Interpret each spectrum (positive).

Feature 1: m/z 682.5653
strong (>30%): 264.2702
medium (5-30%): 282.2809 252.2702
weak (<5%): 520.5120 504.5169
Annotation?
Probably HexCer 34:1;O2, C40H77NO8, as [M+H-H2O]+. Confidence 0.81. RT = 1156 s.
Peak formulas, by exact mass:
  252.2702: C17H34N+
  264.2702: C18H34N+
  282.2809: C18H36NO+
  504.5169: C34H66NO+
  520.5120: C34H66NO2+

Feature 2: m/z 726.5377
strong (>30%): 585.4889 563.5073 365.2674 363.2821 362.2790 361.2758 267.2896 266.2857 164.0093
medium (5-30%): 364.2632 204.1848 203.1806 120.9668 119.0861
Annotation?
Tentative composition C41H75NO7P+. Class: Glycerophospholipids. The selected precursor is its M+2 isotope peak. Confidence 0.89. RT = 1222 s

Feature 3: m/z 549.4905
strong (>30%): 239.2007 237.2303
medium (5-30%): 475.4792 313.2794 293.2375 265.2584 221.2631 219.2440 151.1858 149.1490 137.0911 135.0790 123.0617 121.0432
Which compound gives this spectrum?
Ion formula C35H65O4+; adduct and structure open. This scan alone may not settle the call. Much of the strong signal is not assigned to this ion. RT = 1153 s

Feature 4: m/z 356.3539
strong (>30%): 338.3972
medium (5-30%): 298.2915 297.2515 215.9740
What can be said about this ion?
Tentative composition C22H46NO2+. Much of the strong signal is not assigned to this ion. RT = 1201 s

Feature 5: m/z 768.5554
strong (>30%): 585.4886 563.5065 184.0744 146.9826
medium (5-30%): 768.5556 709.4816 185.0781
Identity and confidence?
Likely formula C41H80NO8P ([M+Na]+, ion C41H80NNaO8P+). Class: Glycerophospholipids. Confidence 0.74. RT = 1189 s.
Peak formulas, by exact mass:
  146.9826: C2H5NaO4P+
  563.5065: C36H67O4+
  585.4886: C36H66NaO4+
  709.4816: C38H71NaO8P+
  768.5556: C41H80NNaO8P+ (precursor)

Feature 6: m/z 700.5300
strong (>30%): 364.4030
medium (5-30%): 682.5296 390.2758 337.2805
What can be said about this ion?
Tentative composition C39H75NO7P+. RT = 1243 s

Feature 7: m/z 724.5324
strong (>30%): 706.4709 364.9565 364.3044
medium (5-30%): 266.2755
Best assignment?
Ion formula C41H75NO7P+; adduct and structure open. This scan alone may not settle the call. RT = 1219 s

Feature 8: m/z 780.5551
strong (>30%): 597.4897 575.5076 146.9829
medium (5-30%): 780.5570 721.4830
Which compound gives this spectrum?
Likely formula C42H80NO8P ([M+Na]+, ion C42H80NNaO8P+). Confidence 0.83. RT = 1152 s.
Peak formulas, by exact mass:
  146.9829: C2H5NaO4P+
  575.5076: C37H67O4+
  721.4830: C39H71NaO8P+
  780.5570: C42H80NNaO8P+ (precursor)

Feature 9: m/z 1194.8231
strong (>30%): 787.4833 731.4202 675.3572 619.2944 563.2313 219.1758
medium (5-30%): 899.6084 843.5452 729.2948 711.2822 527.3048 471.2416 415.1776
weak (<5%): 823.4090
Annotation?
Tentative composition C73H112NO12+. Confidence 0.35. RT = 1148 s.
Peak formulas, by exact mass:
  219.1758: C15H23O+
  415.1776: C23H27O7+
  471.2416: C27H35O7+
  675.3572: C40H51O9+
  729.2948: C41H45O12+
  731.4202: C44H59O9+
  787.4833: C48H67O9+
  843.5452: C52H75O9+
  899.6084: C56H83O9+

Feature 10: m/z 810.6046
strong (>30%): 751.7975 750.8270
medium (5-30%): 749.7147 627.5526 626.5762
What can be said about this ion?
Tentative composition C46H85NO8P+. Much of the strong signal is not assigned to this ion. RT = 1251 s

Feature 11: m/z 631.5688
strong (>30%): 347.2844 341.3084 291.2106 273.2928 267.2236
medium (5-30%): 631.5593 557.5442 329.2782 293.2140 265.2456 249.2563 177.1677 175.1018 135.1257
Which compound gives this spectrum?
Tentative composition C41H75O4+. This scan alone may not settle the call. Much of the strong signal is not assigned to this ion. RT = 1160 s

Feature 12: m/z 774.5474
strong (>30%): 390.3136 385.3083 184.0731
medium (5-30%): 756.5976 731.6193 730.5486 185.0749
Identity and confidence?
Tentative composition C45H77NO7P+. This scan alone may not settle the call. RT = 1211 s

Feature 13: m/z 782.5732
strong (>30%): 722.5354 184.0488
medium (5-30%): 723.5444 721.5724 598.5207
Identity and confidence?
Tentative composition C44H81NO8P+. This scan alone may not settle the call. RT = 1141 s

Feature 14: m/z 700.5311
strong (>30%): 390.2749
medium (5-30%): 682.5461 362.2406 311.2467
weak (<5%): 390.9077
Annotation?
Tentative composition C39H75NO7P+. This scan alone may not settle the call. RT = 1230 s

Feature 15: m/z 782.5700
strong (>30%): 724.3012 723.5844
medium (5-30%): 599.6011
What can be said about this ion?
Tentative composition C42H82NNaO8P+. This scan alone may not settle the call. RT = 1233 s

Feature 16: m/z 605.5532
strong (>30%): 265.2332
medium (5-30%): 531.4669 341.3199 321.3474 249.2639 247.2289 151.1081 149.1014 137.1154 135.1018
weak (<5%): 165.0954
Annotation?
Tentative composition C39H73O4+. This scan alone may not settle the call. Much of the strong signal is not assigned to this ion. RT = 1149 s

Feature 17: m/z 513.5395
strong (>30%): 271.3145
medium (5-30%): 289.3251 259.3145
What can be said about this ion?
Reads as inorganic or metal-containing ion. This scan alone may not settle the call. Confidence 0.78. RT = 1191 s

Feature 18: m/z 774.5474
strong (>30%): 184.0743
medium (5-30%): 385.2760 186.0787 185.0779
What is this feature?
Tentative composition C45H77NO7P+. This scan alone may not settle the call. Confidence 0.75. RT = 1210 s.
Peak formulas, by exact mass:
  184.0743: C5H15NO4P+
  385.2760: C25H37O3+

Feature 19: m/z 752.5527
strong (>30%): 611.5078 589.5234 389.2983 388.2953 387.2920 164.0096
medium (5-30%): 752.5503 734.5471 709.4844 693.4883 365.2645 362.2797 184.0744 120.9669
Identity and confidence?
Formula: undetermined. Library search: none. RT = 1229 s

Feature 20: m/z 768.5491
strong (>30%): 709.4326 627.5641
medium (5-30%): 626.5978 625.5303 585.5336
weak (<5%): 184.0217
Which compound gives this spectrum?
Probably PE 38:5, C43H76NO8P, as [M+H]+. The selected precursor is its M+2 isotope peak. Confidence 0.77. RT = 1172 s

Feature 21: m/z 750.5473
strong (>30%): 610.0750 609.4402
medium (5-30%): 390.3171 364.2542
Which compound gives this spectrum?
Ion formula C43H77NO7P+; adduct and structure open. This scan alone may not settle the call. Much of the strong signal is not assigned to this ion. RT = 1212 s

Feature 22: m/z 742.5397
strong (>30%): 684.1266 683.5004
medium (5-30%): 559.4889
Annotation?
Probably PC 31:0, C39H78NO8P, as [M+Na]+. This scan alone may not settle the call. Confidence 0.76. RT = 1171 s.
Peak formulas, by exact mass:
  683.5004: C37H73NaO7P+

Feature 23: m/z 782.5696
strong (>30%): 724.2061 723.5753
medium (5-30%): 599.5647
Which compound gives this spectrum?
Tentative composition C42H82NNaO8P+. This scan alone may not settle the call. RT = 1242 s

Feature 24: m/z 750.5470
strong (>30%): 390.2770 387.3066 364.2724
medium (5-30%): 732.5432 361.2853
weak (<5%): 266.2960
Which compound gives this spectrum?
Tentative composition C43H77NO7P+. This scan alone may not settle the call. RT = 1234 s

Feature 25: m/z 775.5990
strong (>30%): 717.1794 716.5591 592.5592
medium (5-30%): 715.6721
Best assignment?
Tentative composition C42H84N2O8P+. This scan alone may not settle the call. RT = 1178 s

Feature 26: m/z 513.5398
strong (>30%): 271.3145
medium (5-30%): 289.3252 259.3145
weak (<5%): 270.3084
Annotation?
Reads as inorganic or metal-containing ion. This scan alone may not settle the call. Confidence 0.78. RT = 1201 s

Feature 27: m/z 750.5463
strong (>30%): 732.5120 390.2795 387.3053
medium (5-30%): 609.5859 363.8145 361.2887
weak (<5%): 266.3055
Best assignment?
Ion formula C43H77NO7P+; adduct and structure open. Class: Glycerophospholipids. This scan alone may not settle the call. Confidence 0.97. RT = 1226 s.
Peak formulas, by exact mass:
  361.2887: C20H42O3P+
  387.3053: C22H44O3P+
  390.2795: C20H41NO4P+
  732.5120: C43H73O7P+•

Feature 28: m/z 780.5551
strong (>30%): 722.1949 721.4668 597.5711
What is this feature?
Tentative composition C42H80NNaO8P+. RT = 1152 s

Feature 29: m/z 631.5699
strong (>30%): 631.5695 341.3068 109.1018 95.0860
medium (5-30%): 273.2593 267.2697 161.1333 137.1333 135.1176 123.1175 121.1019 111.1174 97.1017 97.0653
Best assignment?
Likely formula C41H76O5 ([M+H-H2O]+, ion C41H75O4+). Class: Glycerolipids. Confidence 0.91. RT = 1170 s.
Peak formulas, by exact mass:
  95.0860: C7H11+
  97.0653: C6H9O+
  97.1017: C7H13+
  109.1018: C8H13+
  111.1174: C8H15+
  121.1019: C9H13+
  123.1175: C9H15+
  135.1176: C10H15+
  137.1333: C10H17+
  161.1333: C12H17+
  267.2697: C18H35O+
  273.2593: C20H33+
  341.3068: C21H41O3+
  631.5695: C41H75O4+ (precursor)

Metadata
Organism or sample type: Homo sapiens
MS platform: LTQ Orbitrap Velos
Sample: treatment: viral protein orf7a plasmid; time: 48 h; material: cells; strain: HEK293T
Project: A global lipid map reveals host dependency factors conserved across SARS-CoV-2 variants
